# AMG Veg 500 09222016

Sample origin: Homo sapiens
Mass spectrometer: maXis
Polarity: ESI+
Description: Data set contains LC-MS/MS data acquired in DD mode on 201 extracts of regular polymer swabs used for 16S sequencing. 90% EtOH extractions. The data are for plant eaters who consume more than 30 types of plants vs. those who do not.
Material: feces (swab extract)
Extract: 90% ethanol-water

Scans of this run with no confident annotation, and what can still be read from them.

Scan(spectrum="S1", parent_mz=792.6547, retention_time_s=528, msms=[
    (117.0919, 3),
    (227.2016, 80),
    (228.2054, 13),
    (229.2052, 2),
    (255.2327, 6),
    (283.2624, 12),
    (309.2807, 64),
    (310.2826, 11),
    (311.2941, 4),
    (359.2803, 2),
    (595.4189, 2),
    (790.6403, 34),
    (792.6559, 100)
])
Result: Ion formula probably C44H90NO10+.
Candidates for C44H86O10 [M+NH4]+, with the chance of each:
- CCCCCCCCCCCCCCCCCC(=O)OCCOCCOCCOCCOCCOCCOCCOC(=O)CCCCCCCCCCC 0.44
- none of these 0.56
Annotated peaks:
- m/z 792.6559 precursor
- m/z 311.2941 C20H39O2+
- m/z 309.2807 C20H37O2+
- m/z 255.2327 C16H31O2+
- m/z 227.2016 C14H27O2+

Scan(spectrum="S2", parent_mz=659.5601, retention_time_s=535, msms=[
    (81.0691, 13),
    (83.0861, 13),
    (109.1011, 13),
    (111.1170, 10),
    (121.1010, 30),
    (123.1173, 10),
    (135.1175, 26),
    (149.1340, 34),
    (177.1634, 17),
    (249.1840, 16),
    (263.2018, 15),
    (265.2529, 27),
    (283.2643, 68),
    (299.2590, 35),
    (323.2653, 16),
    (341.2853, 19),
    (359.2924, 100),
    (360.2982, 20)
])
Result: C42H75O5+; most likely C42H74O5 as [M+H]+. No structure assigned. Likely class: Steroids and steroid derivatives.
Annotated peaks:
- m/z 341.2853 C24H37O+
- m/z 299.2590 C18H35O3+
- m/z 283.2643 C18H35O2+
- m/z 265.2529 C18H33O+
- m/z 263.2018 C17H27O2+
- m/z 177.1634 C13H21+
- m/z 135.1175 C10H15+
- m/z 123.1173 C9H15+
- m/z 121.1010 C9H13+
- m/z 111.1170 C8H15+
- m/z 109.1011 C8H13+
- m/z 83.0861 C6H11+

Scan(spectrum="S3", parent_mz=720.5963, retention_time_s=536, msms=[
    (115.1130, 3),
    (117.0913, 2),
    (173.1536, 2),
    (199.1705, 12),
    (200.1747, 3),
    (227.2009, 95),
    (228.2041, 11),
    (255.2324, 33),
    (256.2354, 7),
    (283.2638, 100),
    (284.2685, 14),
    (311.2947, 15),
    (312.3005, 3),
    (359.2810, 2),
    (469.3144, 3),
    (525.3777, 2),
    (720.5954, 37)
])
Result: [M+NH4]+ of C40H78O9; probably CCCCCCCCCCCCCCCC(=O)OCCOCCOCCOCCOCCOCCOC(=O)CCCCCCCCCCC or a near isomer.
Annotated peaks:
- m/z 720.5954 precursor
- m/z 311.2947 C20H39O2+
- m/z 283.2638 C18H35O2+
- m/z 255.2324 C16H31O2+
- m/z 227.2009 C14H27O2+
- m/z 199.1705 C12H23O2+

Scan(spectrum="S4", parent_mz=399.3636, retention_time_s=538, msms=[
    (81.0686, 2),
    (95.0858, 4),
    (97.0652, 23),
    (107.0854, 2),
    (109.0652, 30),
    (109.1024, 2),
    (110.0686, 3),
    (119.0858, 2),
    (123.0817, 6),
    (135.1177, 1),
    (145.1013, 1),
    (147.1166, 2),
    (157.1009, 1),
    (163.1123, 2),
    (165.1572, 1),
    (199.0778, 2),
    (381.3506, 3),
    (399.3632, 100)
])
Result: [M+H]+ of C28H46O; best candidate, uncertain: campest-4-en-3-one, CC(C)C(C)CCC(C)C1CCC2C3CCC4=CC(=O)CCC4(C)C3CCC12C. Likely class: Steroids and steroid derivatives.
Candidates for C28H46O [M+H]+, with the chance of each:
- campest-4-en-3-one, CC(C)C(C)CCC(C)C1CCC2C3CCC4=CC(=O)CCC4(C)C3CCC12C 0.67
- CCC(C)CCCC(C)C1CCC2C3CCC4=CC(=O)CCC4(C)C3CCC12C 0.03
- none of these 0.30
Annotated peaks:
- m/z 399.3632 precursor
- m/z 163.1123 C11H15O+
- m/z 157.1009 C12H13+
- m/z 147.1166 C11H15+
- m/z 145.1013 C11H13+
- m/z 135.1177 C10H15+
- m/z 123.0817 C8H11O+
- m/z 119.0858 C9H11+
- m/z 109.1024 C8H13+
- m/z 109.0652 C7H9O+
- m/z 107.0854 C8H11+
- m/z 97.0652 C6H9O+
- m/z 95.0858 C7H11+

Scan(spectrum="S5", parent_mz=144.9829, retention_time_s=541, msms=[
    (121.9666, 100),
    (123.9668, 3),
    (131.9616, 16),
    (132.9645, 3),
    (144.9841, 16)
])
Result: Likely inorganic or metal-containing ion.

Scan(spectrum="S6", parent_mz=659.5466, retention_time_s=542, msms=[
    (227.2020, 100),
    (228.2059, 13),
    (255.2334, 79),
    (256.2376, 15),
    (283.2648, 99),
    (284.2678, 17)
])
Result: Ion formula probably C38H75O8+. This ion alone may not settle the call.
Annotated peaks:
- m/z 283.2648 C18H35O2+
- m/z 255.2334 C16H31O2+
- m/z 227.2020 C14H27O2+

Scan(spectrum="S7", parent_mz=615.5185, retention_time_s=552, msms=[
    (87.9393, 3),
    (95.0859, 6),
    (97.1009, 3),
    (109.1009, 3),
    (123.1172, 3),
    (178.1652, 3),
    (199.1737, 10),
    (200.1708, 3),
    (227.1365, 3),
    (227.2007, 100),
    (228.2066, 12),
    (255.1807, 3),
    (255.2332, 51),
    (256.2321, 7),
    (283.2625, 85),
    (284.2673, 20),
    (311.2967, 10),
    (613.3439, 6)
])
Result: Ion formula probably C36H71O7+.
Candidates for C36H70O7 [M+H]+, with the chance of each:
- CCCCCCCCCCCCCCCC(=O)OCCOCCOCCOCCOC(=O)CCCCCCCCCCC 0.43
- none of these 0.57
Annotated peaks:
- m/z 255.2332 C16H31O2+
- m/z 227.2007 C14H27O2+
- m/z 95.0859 C7H11+

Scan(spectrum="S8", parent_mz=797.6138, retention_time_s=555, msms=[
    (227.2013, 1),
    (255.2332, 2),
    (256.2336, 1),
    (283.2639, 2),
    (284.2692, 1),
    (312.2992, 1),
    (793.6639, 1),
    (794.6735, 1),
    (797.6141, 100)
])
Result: Tentatively CCCCCCCCCCCCCCCCCC(=O)OCCOCCOCCOCCOCCOCCOCCOC(=O)CCCCCCCCCCC or a related isomer (C44H86O10, [M+Na]+). Likely class: Glycerolipids. This ion alone may not settle the call.
Annotated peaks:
- m/z 797.6141 precursor
- m/z 283.2639 C18H35O2+
- m/z 255.2332 C16H31O2+
- m/z 227.2013 C14H27O2+

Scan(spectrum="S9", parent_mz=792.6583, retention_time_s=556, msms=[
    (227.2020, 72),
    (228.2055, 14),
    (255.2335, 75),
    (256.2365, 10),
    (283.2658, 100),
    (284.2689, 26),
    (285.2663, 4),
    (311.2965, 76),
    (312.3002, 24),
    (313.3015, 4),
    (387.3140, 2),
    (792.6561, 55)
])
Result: Ion formula probably C44H90NO10+. Likely class: Glycerolipids.
Annotated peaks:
- m/z 311.2965 C20H39O2+
- m/z 255.2335 C16H31O2+
- m/z 227.2020 C14H27O2+

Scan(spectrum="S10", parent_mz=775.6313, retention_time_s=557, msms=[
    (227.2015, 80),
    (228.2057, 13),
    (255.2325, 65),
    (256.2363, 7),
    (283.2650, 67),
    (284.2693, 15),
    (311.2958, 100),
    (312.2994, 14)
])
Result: Ion formula probably C44H87O10+. This ion alone may not settle the call.
Annotated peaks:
- m/z 311.2958 C20H39O2+
- m/z 283.2650 C18H35O2+
- m/z 255.2325 C16H31O2+
- m/z 227.2015 C14H27O2+

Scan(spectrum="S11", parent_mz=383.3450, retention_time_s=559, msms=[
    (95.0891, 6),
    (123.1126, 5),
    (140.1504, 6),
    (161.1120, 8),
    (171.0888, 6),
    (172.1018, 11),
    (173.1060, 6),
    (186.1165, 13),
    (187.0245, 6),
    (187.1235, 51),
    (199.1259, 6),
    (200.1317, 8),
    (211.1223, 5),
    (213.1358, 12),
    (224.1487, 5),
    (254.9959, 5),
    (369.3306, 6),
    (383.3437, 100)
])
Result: Ion formula probably C26H43N2+. A better scan would help confirm this.

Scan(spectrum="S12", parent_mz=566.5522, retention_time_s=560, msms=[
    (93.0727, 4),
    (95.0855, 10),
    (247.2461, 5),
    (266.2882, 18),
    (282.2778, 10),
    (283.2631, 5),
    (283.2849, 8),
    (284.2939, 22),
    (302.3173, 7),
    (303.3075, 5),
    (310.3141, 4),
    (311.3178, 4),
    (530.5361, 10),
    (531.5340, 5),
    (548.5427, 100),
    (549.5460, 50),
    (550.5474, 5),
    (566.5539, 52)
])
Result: C36H72NO3+; most likely C36H71NO3 as [M+H]+. No structure assigned. A better scan would help confirm this.
Annotated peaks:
- m/z 566.5539 precursor
- m/z 548.5427 C36H70NO2+ loss of H2O
- m/z 283.2631 C18H35O2+
- m/z 95.0855 C7H11+

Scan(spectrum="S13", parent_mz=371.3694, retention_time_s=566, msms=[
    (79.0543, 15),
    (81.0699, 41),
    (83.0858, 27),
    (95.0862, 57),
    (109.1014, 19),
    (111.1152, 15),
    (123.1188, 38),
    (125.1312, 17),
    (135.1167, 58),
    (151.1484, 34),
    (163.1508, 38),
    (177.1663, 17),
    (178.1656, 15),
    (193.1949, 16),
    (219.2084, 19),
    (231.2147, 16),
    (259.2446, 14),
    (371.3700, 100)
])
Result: Ion formula probably C27H47+. A better scan would help confirm this.

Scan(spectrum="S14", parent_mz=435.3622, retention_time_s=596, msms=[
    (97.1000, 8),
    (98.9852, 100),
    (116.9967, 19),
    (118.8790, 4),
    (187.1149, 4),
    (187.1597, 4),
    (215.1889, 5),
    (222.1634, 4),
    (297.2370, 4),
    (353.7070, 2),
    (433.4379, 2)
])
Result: [M+H]+ of C24H51O4P; best candidate, uncertain: Tris(2-ethylhexyl)phosphate, CCCCC(CC)COP(=O)(OCC(CC)CCCC)OCC(CC)CCCC. Likely class: Organic phosphoric acids and derivatives. A better scan would help confirm this.
Candidates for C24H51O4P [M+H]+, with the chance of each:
- Tris(2-ethylhexyl)phosphate, CCCCC(CC)COP(=O)(OCC(CC)CCCC)OCC(CC)CCCC 0.57
- didodecyl hydrogen phosphate, CCCCCCCCCCCCOP(=O)(O)OCCCCCCCCCCCC 0.04
- trioctyl phosphate, CCCCCCCCOP(=O)(OCCCCCCCC)OCCCCCCCC 0.04
- none of these 0.35
Annotated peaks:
- m/z 98.9852 H4O4P+

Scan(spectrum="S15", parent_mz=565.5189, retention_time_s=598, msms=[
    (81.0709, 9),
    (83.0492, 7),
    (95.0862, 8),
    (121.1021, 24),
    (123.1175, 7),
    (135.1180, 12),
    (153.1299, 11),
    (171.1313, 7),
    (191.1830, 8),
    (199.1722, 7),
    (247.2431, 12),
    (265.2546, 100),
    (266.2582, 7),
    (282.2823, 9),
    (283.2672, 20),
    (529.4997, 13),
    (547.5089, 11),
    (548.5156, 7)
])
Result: Composition C36H69O4+; not identified further. A better scan would help confirm this.

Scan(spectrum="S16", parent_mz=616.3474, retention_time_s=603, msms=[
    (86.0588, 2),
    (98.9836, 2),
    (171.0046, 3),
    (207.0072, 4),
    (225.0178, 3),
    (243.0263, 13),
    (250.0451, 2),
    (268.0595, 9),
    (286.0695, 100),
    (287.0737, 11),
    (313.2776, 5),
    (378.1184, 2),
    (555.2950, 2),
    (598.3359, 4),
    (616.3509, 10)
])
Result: C27H55NO12P+; most likely C27H54NO12P as [M+H]+. No structure assigned. Likely class: Glycerophospholipids.
Annotated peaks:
- m/z 616.3509 precursor
- m/z 286.0695 C8H17NO8P+
- m/z 268.0595 C8H15NO7P+
- m/z 243.0263 C6H12O8P+

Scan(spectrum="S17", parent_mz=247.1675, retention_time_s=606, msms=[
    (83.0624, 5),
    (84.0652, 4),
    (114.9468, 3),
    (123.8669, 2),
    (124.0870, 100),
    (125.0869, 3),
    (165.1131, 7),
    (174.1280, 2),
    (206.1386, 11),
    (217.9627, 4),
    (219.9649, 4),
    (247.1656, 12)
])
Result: Composition C12H19N6+; not identified further. A better scan would help confirm this.
Annotated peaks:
- m/z 247.1656 precursor
- m/z 165.1131 C8H13N4+ loss of C4H6N2
- m/z 124.0870 C6H10N3+

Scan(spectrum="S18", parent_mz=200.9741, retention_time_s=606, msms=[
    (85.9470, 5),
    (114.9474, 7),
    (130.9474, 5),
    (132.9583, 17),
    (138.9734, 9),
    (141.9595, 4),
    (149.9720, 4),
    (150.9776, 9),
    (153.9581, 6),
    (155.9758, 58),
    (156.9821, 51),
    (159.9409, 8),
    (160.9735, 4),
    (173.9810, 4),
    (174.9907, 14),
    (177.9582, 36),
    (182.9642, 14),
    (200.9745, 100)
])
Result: Likely inorganic or metal-containing ion.

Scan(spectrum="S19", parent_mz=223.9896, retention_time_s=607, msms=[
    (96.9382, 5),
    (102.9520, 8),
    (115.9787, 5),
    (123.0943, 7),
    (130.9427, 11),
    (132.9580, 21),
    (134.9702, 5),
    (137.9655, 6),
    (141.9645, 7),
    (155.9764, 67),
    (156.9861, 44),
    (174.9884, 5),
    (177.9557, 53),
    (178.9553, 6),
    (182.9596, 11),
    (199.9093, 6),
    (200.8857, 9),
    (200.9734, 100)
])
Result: Likely inorganic or metal-containing ion.

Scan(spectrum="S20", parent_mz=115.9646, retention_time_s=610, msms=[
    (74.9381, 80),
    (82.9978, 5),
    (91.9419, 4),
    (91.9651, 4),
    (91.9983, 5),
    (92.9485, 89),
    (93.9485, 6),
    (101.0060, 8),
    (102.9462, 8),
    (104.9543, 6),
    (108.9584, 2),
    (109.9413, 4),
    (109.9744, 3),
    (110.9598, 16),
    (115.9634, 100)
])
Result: Likely inorganic or metal-containing ion.

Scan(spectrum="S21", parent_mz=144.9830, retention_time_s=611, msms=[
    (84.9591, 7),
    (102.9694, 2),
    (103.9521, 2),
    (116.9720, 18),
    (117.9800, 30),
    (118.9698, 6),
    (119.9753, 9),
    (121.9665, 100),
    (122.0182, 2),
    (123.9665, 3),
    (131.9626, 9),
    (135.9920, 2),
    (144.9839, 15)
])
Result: Likely inorganic or metal-containing ion.

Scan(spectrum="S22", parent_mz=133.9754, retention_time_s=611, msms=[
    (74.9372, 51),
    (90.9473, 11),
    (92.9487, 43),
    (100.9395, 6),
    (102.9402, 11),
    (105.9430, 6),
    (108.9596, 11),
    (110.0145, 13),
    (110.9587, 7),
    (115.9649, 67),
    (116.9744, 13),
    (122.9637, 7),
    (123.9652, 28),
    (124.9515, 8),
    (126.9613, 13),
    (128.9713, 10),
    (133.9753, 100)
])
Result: Likely inorganic or metal-containing ion.

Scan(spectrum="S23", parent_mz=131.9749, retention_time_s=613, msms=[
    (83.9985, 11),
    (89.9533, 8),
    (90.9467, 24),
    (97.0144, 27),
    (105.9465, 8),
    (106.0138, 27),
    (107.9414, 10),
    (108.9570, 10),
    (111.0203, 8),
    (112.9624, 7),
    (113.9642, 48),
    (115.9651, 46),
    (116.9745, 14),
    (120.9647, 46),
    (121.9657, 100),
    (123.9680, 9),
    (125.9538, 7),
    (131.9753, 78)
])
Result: Ion formula probably C3H2NO3S+. May be an in-source fragment. Much of the strong signal is not assigned to this ion.

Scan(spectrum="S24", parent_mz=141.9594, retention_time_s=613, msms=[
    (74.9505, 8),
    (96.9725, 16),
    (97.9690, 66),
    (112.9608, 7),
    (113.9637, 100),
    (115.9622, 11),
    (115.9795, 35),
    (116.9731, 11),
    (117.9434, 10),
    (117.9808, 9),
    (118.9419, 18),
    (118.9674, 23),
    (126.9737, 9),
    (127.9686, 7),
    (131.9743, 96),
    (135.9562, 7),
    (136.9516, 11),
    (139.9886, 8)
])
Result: Likely inorganic or metal-containing ion.

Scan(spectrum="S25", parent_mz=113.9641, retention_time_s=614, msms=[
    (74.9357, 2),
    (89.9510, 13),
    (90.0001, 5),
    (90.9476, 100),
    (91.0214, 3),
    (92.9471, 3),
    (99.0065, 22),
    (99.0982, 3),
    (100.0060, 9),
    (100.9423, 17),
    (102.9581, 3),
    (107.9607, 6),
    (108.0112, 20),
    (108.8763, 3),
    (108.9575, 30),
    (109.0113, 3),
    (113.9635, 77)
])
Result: Likely inorganic or metal-containing ion.
